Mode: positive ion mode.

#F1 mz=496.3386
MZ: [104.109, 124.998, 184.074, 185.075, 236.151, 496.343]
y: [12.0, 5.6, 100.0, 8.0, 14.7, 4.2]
label: [null, null, "C5H15NO4P+", null, null, "C24H51NO7P+ (precursor)"]
Which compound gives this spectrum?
Composition C24H51NO7P+; not identified further. This scan alone may not settle the call. Confidence 0.97. Observed at 6.0 min.

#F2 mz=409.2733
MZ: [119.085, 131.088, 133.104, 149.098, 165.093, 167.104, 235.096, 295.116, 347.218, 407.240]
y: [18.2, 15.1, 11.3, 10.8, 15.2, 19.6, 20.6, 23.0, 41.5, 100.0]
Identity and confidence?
Tentative composition C27H37O3+. Some main peaks are unassigned, so the spectrum may be mixed. Observed at 6.6 min.

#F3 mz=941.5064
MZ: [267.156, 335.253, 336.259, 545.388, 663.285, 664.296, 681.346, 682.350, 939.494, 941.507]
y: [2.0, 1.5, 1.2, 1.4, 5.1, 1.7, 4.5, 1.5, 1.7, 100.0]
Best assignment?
No formula scored well. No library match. Observed at 6.1 min.

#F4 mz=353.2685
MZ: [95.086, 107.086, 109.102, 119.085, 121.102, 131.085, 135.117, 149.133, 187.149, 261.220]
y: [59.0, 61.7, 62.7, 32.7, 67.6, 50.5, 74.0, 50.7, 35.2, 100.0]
label: ["C7H11+", "C8H11+", "C8H13+", "C9H11+", "C9H13+", "C10H11+", "C10H15+", "C11H17+", "C14H19+", null]
Annotation?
Composition C21H37O4+; not identified further. Class: Fatty Acyls. Confidence 1.00. Observed at 6.6 min.

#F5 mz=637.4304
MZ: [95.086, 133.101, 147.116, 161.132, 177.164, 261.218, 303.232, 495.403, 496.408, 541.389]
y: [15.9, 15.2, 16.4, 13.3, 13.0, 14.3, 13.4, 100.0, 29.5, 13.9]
label: ["C7H11+", "C10H13+", "C11H15+", "C12H17+", "C13H21+", null, "C20H31O2+", "C30H55O5+", null, "C34H53O5+ (C2H8O4 lost)"]
Which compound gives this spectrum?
Tentative composition C36H61O9+. Confidence 0.63. Observed at 7.2 min.

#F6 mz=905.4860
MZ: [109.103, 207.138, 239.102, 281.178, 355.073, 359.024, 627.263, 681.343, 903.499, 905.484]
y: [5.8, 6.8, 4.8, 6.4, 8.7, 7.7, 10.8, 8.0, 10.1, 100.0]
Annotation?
Tentative composition C46H74NaO16+. This ion alone may not settle the call. Observed at 6.7 min.

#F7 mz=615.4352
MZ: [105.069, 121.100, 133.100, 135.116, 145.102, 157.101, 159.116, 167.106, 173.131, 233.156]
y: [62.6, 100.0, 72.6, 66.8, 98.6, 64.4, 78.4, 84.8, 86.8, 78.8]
label: ["C8H9+", "C9H13+", null, "C10H15+", "C11H13+", "C12H13+", "C12H15+", "C10H15O2+", null, null]
Best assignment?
Tentative composition C36H59N2O6+. Confidence 0.57. Observed at 7.0 min.

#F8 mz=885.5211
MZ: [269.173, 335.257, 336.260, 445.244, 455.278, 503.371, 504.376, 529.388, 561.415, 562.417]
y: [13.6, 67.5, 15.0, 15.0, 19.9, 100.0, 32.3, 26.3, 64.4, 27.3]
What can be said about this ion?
Precursor loses C12H20O10 to 561.415. No formula scored well. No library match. Observed at 6.6 min.

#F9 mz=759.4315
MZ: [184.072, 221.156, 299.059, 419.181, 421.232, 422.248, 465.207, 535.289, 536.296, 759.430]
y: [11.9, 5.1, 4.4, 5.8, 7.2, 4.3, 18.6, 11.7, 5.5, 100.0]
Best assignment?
No formula scored well. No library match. Observed at 6.3 min.

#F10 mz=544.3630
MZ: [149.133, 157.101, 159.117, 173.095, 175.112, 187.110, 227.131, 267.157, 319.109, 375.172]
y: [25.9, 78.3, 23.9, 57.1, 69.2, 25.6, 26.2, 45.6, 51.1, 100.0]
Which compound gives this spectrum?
Tentative composition C32H50NO6+. Observed at 6.8 min.

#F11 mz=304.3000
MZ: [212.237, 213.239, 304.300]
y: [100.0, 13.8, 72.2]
label: ["C14H30N+ (C7H8 lost)", null, "C21H38N+ (precursor)"]
Annotation?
[M]+ of C21H38N; a weak lead is Benzododecinium, CCCCCCCCCCCC[N+](C)(C)Cc1ccccc1 or something close to it. Class: Benzene and substituted derivatives. This scan alone may not settle the call. Confidence 0.52. Observed at 6.0 min.
Structure candidates for C21H38N [M]+, most likely first: Benzododecinium, CCCCCCCCCCCC[N+](C)(C)Cc1ccccc1, p=0.52; benzyl-decyl-diethylazanium, CCCCCCCCCC[N+](CC)(CC)Cc1ccccc1, p=0.03; not listed, p=0.45

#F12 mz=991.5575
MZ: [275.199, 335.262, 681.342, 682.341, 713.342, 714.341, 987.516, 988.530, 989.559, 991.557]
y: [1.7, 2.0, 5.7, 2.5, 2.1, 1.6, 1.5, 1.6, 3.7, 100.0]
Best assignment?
No formula scored well. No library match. Observed at 7.0 min.

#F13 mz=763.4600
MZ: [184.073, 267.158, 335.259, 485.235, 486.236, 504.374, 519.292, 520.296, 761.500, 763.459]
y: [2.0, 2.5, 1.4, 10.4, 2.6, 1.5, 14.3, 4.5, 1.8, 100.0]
label: ["C9H12O4+•", null, "C21H35O3+", "C22H38NaO10+", null, null, "C27H44NaO8+", null, null, "C40H68NaO12+ (precursor)"]
Best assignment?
C40H68NaO12+; most likely C40H68O12 as [M+Na]+. No structure assigned. Confidence 0.71. Observed at 7.2 min.

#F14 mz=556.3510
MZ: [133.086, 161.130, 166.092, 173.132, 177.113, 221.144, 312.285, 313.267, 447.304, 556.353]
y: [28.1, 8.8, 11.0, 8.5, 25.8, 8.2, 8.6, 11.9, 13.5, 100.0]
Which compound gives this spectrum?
By mass alone: 173.132 C13H17+. No formula scored well. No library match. Observed at 6.3 min.

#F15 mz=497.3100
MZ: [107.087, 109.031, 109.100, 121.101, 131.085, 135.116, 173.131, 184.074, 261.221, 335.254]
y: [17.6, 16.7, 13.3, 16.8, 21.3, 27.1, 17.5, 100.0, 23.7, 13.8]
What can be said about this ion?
By mass alone: 135.116 C10H15+, 131.085 C10H11+, 121.101 C9H13+. No formula scored well. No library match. Observed at 5.9 min.

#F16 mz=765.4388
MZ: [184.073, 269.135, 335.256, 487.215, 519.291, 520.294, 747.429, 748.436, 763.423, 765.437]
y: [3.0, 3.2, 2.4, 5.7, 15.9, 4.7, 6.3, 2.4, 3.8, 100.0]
label: ["C9H12O4+•", "C12H22NaO5+", "C19H36NaO3+", "C21H36NaO11+", "C27H44NaO8+", null, "C39H64NaO12+ (H2O lost)", "C39H65NaO12+•", null, "C39H66NaO13+ (precursor)"]
What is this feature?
C39H66NaO13+; most likely C39H66O13 as [M+Na]+. No structure assigned. Confidence 0.79. Observed at 6.1 min.

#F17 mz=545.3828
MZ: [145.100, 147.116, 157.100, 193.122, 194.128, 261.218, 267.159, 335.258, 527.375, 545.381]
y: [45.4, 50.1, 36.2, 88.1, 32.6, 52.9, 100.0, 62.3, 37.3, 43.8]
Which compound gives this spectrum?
Precursor loses H2O to 527.375. No formula scored well. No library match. Observed at 6.1 min.

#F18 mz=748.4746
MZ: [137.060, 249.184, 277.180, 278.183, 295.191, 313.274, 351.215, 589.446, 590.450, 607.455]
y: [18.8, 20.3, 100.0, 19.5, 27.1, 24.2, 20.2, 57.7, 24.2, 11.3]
label: ["C8H9O2+", null, "C17H25O3+", null, "C17H27O4+", "C19H37O3+", null, "C36H61O6+", null, "C36H63O7+"]
What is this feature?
Tentative composition C38H71NO11P+. Confidence 0.59. Observed at 7.2 min.

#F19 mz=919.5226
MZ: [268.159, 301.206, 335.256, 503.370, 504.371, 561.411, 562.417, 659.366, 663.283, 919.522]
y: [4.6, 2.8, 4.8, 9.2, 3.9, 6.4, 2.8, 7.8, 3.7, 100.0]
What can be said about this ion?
No formula scored well. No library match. Observed at 6.6 min.

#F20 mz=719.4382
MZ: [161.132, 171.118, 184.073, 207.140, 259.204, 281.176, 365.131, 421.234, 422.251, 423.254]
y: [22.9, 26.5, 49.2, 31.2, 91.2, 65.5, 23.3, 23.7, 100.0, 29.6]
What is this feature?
By mass alone: 171.118 C13H15+, 161.132 C12H17+. No formula scored well. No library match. Observed at 6.3 min.

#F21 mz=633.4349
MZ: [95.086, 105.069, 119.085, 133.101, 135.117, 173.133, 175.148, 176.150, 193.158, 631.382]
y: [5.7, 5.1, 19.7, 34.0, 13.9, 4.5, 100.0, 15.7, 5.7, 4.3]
label: ["C7H11+", "C8H9+", "C9H11+", "C10H13+", "C10H15+", "C13H17+", "C13H19+", null, null, null]
Annotation?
Tentative composition C37H61O8+. Confidence 0.63. Observed at 7.1 min.

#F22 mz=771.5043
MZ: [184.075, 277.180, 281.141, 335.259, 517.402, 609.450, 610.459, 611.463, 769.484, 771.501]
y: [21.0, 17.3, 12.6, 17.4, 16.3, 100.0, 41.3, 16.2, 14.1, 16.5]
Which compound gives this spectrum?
No formula scored well. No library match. Observed at 6.9 min.

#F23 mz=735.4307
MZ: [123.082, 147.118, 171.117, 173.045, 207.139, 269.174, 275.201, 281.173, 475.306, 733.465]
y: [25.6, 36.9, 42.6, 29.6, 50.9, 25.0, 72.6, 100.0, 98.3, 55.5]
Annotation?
By mass alone: 171.117 C13H15+, 147.118 C11H15+. No formula scored well. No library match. Observed at 5.9 min.

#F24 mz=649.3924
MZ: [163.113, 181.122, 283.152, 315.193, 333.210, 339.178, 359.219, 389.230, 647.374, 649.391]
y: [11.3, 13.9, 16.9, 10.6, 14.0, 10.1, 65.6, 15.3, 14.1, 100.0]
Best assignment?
No formula scored well. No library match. Observed at 6.0 min.

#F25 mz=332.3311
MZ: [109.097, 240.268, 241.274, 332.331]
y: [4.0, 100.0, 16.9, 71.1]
label: [null, "C16H34N+ (C7H8 lost)", null, null]
What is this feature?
[M]+ of C23H42N: Benzyl-dimethyl-tetradecylammonium, CCCCCCCCCCCCCC[N+](C)(C)Cc1ccccc1, or an isomer much like it. Class: Benzene and substituted derivatives. This scan alone may not settle the call. Confidence 0.93. Observed at 6.5 min.
Structure candidates for C23H42N [M]+, most likely first: Benzyl-dimethyl-tetradecylammonium, CCCCCCCCCCCCCC[N+](C)(C)Cc1ccccc1, p=0.42; benzyl-dodecyl-diethylazanium, CCCCCCCCCCCC[N+](CC)(CC)Cc1ccccc1, p=0.03; not listed, p=0.55

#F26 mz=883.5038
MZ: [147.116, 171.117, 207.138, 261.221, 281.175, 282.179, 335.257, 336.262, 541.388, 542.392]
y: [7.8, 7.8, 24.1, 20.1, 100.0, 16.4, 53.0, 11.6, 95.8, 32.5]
label: [null, "C13H15+", "C13H19O2+", "C18H29O+", "C16H25O4+", null, "C21H35O3+", null, "C34H53O5+", null]
Best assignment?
C46H75O16+; most likely C46H74O16 as [M+H]+. No structure assigned. Confidence 0.83. Observed at 6.7 min.

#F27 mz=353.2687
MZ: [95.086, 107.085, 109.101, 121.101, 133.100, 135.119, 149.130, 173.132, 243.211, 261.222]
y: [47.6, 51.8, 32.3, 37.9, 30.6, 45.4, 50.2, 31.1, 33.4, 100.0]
label: ["C7H11+", "C8H11+", "C8H13+", "C9H13+", null, null, null, "C13H17+", "C18H27+", "C18H29O+ (C3H8O3 lost)"]
Best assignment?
Likely the lipid MG 18:3 (C21H36O4, [M+H]+). Confidence 0.83. Observed at 5.9 min.

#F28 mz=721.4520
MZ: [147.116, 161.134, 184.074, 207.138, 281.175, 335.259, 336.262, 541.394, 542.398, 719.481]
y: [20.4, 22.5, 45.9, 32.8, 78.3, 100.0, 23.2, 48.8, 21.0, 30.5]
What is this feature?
No formula scored well. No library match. Observed at 6.7 min.

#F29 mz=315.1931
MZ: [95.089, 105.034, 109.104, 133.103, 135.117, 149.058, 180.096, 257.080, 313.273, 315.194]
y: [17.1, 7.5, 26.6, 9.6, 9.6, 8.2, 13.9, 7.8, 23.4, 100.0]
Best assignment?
Composition C18H28NaO3+; not identified further. This ion alone may not settle the call. Observed at 5.9 min.

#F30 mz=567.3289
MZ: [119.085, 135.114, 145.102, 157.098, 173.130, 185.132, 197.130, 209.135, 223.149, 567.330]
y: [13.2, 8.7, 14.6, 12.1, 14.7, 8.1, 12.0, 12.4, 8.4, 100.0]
label: ["C9H11+", null, "C11H13+", null, null, "C14H17+", null, null, "C17H19+", "C32H48NaO7+ (precursor)"]
Which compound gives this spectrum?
Tentative composition C32H48NaO7+. Confidence 0.83. Observed at 7.2 min.

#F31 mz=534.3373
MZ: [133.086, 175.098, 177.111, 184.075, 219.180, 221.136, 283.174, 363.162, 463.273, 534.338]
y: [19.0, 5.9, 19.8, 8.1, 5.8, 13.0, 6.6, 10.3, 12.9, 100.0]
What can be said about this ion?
By mass alone: 133.086 C6H13O3+. No formula scored well. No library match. Observed at 6.3 min.

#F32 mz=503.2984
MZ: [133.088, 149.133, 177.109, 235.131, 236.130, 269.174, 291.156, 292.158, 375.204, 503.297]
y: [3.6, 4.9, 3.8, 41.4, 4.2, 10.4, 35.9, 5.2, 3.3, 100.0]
label: [null, "C11H17+", null, "C12H20NaO3+", null, "C15H25O4+", "C15H24NaO4+", null, null, "C27H44NaO7+ (precursor)"]
Best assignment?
Tentative composition C27H44NaO7+. This scan alone may not settle the call. Confidence 0.77. Observed at 6.3 min.

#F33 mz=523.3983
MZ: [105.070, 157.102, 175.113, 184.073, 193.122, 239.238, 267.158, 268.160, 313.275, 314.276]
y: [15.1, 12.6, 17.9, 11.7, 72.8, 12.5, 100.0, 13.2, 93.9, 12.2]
label: ["C8H9+", "C12H13+", "C12H15O+", "C9H12O4+•", "C12H17O2+", "C16H31O+", "C15H23O4+", null, "C19H37O3+", null]
What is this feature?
Tentative composition C31H55O6+. Observed at 6.2 min.

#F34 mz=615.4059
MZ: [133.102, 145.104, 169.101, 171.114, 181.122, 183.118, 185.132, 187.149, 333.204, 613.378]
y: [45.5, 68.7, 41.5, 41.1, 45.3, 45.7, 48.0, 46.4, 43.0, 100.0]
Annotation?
By mass alone: 169.101 C13H13+. No formula scored well. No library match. Observed at 6.5 min.

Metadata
Organism: Acer (maple)
MS platform: maXis
Study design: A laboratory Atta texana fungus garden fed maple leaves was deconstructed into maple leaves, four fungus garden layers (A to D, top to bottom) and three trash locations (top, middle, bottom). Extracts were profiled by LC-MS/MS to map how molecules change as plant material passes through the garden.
Sample: extract: dichloromethane-methanol (2:1); material: maple leaves; method: C18 reversed phase LC, maXis Q-TOF, ESI positive
Dataset: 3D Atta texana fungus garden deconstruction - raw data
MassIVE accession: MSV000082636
